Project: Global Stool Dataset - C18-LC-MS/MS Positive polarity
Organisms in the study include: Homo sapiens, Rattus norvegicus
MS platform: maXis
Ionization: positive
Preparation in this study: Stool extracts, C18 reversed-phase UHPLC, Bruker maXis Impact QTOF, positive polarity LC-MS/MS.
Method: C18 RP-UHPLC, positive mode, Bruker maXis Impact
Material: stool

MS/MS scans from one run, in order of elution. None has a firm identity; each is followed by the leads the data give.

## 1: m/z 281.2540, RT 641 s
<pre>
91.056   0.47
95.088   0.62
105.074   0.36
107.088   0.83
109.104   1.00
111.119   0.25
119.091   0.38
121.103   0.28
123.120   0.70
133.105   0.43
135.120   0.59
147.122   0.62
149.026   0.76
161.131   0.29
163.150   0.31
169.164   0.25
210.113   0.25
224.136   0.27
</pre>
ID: No annotation.

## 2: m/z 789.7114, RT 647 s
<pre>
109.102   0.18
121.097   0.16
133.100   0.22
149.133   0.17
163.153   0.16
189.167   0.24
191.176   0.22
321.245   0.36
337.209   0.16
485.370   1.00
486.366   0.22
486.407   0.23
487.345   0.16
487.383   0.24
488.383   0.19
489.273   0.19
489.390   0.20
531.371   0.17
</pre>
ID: Low-mass fragments fit 149.133 C11H17+.

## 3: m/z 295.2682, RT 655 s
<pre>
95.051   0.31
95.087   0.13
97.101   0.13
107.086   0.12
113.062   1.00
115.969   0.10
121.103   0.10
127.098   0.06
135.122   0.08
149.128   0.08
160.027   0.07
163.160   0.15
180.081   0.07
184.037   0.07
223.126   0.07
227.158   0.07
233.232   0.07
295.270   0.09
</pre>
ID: No confident match or formula.

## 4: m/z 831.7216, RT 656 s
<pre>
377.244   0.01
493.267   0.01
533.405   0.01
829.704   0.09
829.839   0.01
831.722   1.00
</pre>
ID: Best ion formula, uncertain: C56H95O4+.

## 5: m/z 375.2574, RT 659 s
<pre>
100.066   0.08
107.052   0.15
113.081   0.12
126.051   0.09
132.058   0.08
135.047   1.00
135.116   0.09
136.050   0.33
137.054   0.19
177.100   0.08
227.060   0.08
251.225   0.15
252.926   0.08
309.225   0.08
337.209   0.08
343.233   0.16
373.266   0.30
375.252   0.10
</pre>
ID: Low-mass fragments fit 135.116 C10H15+, 113.081 C4H9N4+.

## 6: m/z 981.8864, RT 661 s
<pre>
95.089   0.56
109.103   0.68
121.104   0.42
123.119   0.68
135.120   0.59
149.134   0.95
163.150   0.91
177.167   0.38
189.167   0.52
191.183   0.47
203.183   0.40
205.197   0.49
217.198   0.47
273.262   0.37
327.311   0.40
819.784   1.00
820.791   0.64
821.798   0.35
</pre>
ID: Unknown.

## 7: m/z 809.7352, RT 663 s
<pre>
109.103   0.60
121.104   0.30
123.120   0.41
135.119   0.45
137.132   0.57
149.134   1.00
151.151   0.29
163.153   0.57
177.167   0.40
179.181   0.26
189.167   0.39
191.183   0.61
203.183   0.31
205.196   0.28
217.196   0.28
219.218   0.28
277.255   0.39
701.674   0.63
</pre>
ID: Low-mass fragments fit 137.132 C10H17+.

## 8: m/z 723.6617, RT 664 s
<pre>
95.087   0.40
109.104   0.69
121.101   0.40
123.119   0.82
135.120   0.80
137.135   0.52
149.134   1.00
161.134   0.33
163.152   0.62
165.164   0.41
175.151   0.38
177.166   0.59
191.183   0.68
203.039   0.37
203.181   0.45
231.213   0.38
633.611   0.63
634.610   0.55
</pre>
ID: Low-mass fragments fit 165.164 C12H21+, 121.101 C9H13+, 95.087 C7H11+.

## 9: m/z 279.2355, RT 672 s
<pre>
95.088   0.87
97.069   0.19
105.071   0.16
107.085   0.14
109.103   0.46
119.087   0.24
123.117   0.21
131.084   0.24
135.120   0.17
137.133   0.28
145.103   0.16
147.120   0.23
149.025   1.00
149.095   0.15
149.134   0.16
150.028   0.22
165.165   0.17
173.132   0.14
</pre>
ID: Unknown.

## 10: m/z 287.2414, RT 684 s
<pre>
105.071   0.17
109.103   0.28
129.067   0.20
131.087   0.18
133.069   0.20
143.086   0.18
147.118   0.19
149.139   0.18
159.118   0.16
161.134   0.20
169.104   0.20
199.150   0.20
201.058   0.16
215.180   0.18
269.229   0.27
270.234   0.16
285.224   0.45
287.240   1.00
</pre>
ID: Losses from the precursor: H2O to 269.229. Low-mass fragments fit 149.139 C5H17N4O+.

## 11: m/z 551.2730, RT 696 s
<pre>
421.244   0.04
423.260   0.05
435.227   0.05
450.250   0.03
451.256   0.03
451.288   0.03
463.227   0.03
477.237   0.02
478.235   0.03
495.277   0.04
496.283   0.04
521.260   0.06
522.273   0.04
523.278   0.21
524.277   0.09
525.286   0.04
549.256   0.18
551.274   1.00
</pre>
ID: Losses from the precursor: CO to 523.278, CH2O to 521.260.

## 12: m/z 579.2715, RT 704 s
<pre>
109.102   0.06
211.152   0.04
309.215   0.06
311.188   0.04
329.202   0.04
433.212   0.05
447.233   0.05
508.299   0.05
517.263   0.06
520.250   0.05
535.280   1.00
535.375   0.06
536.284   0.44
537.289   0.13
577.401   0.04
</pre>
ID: Losses from the precursor: CO2 to 535.280. Low-mass fragments fit 109.102 C8H13+.

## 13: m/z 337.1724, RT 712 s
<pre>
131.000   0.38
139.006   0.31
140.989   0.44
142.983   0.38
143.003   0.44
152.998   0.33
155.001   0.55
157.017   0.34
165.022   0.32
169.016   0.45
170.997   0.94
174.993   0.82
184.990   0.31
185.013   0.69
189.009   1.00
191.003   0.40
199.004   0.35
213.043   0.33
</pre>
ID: Probably not a sample metabolite as such: calcium adduct ion, CaC12H31N3O3S+.

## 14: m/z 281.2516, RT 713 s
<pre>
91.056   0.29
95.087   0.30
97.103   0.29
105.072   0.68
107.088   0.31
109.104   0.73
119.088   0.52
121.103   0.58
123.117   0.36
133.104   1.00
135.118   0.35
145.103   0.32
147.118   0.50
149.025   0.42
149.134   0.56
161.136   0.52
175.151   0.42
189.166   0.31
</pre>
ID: No confident match or formula.

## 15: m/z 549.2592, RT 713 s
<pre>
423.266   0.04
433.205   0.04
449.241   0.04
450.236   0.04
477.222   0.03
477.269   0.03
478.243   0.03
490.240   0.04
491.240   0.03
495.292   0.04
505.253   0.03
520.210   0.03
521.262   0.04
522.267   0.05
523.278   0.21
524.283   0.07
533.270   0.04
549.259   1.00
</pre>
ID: Losses from the precursor: CO to 521.262.

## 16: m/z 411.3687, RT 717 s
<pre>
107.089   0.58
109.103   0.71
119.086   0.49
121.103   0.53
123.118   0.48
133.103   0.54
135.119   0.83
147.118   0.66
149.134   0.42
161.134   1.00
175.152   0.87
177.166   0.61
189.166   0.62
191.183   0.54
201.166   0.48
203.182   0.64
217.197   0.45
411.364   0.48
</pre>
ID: Low-mass fragments fit 147.118 C11H15+, 119.086 C9H11+.

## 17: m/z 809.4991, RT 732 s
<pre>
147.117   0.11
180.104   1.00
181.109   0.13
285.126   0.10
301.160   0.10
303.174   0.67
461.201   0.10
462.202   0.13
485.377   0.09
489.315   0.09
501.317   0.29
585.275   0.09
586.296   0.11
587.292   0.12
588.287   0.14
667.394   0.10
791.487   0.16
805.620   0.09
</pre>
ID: Losses from the precursor: H2O to 791.487. Low-mass fragments fit 147.117 C11H15+.

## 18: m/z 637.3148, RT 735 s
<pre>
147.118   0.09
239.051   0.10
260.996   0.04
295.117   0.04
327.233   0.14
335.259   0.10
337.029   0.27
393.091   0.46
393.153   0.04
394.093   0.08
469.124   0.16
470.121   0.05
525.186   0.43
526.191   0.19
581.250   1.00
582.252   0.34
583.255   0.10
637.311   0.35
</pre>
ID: Losses from the precursor: C4H8 to 581.250. Low-mass fragments fit 147.118 C11H15+.

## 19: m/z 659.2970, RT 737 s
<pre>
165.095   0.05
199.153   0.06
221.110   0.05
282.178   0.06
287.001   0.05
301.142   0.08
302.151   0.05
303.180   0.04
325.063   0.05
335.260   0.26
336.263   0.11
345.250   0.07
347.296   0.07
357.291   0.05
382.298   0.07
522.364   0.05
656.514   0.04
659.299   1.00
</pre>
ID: Unassigned.

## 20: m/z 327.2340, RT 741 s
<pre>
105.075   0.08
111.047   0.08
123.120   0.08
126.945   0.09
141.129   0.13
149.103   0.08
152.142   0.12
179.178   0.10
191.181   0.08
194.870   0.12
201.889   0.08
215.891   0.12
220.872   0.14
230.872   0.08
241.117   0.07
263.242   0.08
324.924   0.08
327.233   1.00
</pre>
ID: Best ion formula, uncertain: C22H31O2+. This scan alone may not settle the call.

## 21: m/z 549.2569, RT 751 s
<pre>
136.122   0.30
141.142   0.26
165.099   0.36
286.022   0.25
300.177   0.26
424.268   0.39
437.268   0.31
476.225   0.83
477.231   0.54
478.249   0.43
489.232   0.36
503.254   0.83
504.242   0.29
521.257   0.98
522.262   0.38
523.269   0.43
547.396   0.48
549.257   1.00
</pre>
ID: Losses from the precursor: CH2O2 to 503.254, C2H4O2 to 489.232.

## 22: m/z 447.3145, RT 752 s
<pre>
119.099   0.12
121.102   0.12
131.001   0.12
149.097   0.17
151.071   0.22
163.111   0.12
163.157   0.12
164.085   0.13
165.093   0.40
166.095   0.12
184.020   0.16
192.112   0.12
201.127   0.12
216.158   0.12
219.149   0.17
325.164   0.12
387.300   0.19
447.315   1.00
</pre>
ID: Low-mass fragments fit 149.097 C10H13O+, 121.102 C9H13+.

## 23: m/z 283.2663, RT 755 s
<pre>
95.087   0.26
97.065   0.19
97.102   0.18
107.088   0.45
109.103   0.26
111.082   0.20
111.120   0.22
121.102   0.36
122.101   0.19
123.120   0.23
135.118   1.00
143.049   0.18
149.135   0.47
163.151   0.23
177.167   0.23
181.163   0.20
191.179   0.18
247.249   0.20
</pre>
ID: No annotation.

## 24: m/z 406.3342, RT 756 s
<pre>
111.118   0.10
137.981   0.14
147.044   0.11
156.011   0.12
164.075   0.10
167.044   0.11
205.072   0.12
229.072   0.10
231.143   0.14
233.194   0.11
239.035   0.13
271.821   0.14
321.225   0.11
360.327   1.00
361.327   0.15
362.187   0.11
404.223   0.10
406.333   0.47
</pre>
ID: Best ion formula, uncertain: C25H44NO3+. This scan alone may not settle the call.

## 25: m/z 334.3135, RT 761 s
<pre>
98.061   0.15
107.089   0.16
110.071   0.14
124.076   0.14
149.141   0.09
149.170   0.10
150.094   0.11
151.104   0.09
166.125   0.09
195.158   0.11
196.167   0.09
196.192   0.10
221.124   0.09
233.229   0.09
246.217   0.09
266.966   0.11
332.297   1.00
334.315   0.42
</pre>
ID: Low-mass fragments fit 124.076 C7H10NO+.
